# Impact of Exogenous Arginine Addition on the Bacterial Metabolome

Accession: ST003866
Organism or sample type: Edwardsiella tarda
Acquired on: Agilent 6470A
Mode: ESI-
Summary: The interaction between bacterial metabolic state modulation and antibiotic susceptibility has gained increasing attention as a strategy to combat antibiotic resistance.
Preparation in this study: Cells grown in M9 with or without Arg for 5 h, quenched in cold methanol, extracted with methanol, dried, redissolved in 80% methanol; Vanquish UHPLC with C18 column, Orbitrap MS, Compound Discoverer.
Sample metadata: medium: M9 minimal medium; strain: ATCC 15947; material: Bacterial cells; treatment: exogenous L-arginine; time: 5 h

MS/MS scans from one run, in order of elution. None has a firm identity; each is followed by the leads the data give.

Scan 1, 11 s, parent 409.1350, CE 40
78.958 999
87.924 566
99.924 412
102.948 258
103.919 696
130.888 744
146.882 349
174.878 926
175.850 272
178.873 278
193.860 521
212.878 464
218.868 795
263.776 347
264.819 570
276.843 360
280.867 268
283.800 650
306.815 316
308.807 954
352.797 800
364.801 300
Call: Ion formula probably C16H25O12-. This ion alone may not settle the call. Some main peaks are unassigned, so the spectrum may be mixed. The spectrum may be mixed.

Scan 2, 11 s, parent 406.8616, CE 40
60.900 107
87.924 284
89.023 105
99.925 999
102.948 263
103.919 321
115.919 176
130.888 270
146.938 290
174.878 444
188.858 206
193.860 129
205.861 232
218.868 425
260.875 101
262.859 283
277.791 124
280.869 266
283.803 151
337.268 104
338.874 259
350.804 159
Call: Likely inorganic or metal-containing ion. Confidence 0.80. The spectrum may be mixed.

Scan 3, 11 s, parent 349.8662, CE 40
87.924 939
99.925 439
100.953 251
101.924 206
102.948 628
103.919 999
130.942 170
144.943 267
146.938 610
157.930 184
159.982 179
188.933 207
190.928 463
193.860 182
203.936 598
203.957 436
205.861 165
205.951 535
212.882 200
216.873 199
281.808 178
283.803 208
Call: Likely inorganic or metal-containing ion. Confidence 0.80. The spectrum may be mixed.

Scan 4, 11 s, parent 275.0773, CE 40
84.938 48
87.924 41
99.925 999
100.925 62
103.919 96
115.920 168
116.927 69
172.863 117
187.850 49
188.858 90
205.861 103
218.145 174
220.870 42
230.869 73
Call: Likely iron adduct ion: FeC11H23O2S-. Confidence 0.59. The spectrum may be mixed.

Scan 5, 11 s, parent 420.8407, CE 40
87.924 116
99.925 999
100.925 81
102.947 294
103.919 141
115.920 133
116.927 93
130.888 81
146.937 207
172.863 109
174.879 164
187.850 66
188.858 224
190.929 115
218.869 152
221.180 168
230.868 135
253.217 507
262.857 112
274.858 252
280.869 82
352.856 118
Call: Likely inorganic or metal-containing ion. Confidence 0.80. The spectrum may be mixed.

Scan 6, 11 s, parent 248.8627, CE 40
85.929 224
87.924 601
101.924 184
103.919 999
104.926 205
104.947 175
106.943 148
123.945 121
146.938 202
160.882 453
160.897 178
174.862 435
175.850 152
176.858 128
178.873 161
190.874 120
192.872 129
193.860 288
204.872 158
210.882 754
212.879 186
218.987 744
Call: Likely inorganic or metal-containing ion. Confidence 0.80. The spectrum may be mixed.

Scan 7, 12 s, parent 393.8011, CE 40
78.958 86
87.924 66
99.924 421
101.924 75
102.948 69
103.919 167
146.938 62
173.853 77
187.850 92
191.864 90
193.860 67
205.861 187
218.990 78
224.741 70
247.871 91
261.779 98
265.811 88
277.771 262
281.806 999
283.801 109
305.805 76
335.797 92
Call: Likely inorganic or metal-containing ion. Confidence 0.80. The spectrum may be mixed.

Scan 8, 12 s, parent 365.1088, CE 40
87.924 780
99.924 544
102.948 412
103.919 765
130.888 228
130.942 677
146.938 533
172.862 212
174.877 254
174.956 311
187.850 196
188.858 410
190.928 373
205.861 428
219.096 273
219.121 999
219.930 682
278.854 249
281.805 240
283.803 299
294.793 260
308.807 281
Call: Likely iron adduct ion: FeC9H26N4O6Na-. Confidence 0.53. The spectrum may be mixed.

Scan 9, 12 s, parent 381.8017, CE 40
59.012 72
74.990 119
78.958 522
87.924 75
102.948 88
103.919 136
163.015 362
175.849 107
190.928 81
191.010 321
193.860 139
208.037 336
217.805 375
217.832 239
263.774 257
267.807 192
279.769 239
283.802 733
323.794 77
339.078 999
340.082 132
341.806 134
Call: Likely inorganic or metal-containing ion. Confidence 0.80. The spectrum may be mixed.

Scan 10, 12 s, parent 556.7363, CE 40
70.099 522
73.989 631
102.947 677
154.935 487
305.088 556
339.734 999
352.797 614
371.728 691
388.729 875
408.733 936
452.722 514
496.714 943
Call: Likely inorganic or metal-containing ion. Confidence 0.65.

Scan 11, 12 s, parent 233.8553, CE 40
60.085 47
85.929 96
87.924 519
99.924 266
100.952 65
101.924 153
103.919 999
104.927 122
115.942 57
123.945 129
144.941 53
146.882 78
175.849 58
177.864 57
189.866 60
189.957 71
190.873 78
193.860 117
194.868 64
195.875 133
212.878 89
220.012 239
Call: Likely inorganic or metal-containing ion. Confidence 0.80. The spectrum may be mixed.

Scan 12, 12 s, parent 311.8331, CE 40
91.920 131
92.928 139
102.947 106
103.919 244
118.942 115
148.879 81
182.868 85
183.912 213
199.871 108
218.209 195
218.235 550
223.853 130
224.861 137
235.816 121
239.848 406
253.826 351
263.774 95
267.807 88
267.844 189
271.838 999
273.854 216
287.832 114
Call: Likely inorganic or metal-containing ion. Confidence 0.80. The spectrum may be mixed.

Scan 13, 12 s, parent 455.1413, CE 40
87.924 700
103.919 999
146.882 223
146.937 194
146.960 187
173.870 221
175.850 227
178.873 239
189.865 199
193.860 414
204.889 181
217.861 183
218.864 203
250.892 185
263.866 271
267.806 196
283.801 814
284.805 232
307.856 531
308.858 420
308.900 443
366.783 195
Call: Likely iron adduct ion: Fe2C16H39O7-. Confidence 0.52. The spectrum may be mixed.

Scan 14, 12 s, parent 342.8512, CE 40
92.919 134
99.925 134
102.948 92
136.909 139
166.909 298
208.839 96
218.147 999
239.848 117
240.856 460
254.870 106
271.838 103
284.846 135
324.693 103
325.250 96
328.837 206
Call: Likely inorganic or metal-containing ion. Confidence 0.65. The spectrum may be mixed.

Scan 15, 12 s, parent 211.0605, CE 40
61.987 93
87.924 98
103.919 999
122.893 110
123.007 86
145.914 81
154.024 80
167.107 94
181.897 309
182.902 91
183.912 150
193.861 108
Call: Ion formula probably C10H11O5-. A better scan would help confirm this. Some main peaks are unassigned, so the spectrum may be mixed. The spectrum may be mixed.

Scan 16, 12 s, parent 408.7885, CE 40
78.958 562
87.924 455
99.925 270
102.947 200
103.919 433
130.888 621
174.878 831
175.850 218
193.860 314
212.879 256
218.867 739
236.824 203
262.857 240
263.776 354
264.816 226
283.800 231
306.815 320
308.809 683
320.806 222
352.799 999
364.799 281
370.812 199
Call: Likely inorganic or metal-containing ion. Confidence 0.80. The spectrum may be mixed.

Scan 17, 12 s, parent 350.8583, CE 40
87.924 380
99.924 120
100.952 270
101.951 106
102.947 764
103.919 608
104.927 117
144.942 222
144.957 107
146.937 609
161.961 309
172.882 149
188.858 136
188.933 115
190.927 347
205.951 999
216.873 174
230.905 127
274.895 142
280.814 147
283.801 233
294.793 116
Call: Likely inorganic or metal-containing ion. Confidence 0.80. The spectrum may be mixed.

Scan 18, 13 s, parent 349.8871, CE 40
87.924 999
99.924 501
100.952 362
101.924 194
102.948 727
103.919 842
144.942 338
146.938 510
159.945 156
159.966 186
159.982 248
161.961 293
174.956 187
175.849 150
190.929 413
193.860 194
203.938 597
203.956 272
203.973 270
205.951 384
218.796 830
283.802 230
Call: Likely inorganic or metal-containing ion. Confidence 0.80. The spectrum may be mixed.

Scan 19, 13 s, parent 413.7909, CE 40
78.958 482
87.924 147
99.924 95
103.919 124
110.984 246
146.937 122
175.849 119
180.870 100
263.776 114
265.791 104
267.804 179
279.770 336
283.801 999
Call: Likely inorganic or metal-containing ion. Confidence 0.80.

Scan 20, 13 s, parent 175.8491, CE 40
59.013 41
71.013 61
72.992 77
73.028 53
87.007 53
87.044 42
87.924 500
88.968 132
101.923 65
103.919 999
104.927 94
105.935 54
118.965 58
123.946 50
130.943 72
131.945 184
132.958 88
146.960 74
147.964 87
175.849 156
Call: Likely inorganic or metal-containing ion. Confidence 0.80. The spectrum may be mixed.

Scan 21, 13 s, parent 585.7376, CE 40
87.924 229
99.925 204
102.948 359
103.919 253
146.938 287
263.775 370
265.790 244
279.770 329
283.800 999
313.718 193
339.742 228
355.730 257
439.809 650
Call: Likely inorganic or metal-containing ion. Confidence 0.80.

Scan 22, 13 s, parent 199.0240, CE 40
59.013 335 C2H3O2- (C6H4O4 lost)
67.018 273 C4H3O- (C4H4O5 lost)
68.997 425 C3HO2- (C5H6O4 lost)
71.013 416 C3H3O2- (C5H4O4 lost)
83.012 370 C4H3O2- (C4H4O4 lost)
99.008 597 C4H3O3- (C4H4O3 lost)
99.925 999
103.919 487
111.007 729 C5H3O3- (C3H4O3 lost)
112.015 378
112.987 854 C4HO4- (C4H6O2 lost)
123.007 454
125.994 308
139.002 389
140.010 819
141.018 386 C6H5O4- (C2H2O2 lost)
156.005 334
171.030 297 C7H7O5- (CO lost)
181.085 300
184.001 706
184.912 548
199.024 766 C8H7O6- precursor
Call: Composition C8H7O6-; not identified further. Confidence 0.98. The spectrum may be mixed.
